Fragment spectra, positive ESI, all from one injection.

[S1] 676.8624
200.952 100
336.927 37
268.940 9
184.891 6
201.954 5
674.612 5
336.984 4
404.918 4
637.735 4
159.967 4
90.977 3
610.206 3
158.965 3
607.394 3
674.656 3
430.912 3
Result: Likely inorganic or metal-containing ion. tR 420 s.

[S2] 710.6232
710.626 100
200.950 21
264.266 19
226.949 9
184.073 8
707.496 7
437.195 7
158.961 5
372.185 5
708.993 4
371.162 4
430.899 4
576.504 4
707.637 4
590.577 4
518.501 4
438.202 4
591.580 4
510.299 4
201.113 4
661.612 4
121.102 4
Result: Low-mass fragments fit 121.102 C9H13+. Formula: undetermined. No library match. tR 420 s.

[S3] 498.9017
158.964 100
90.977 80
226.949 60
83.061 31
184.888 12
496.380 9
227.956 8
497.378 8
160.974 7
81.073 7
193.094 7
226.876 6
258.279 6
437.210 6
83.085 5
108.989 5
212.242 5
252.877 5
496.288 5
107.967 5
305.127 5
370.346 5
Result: Likely inorganic or metal-containing ion. tR 417 s.

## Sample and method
MS platform: maXis
Time: 72 h anaerobic incubation
Medium: fecal culture medium with bile salts
Run type: medium control
Extract: methanol
Strain: Prevotella denticola DNF00960
Method: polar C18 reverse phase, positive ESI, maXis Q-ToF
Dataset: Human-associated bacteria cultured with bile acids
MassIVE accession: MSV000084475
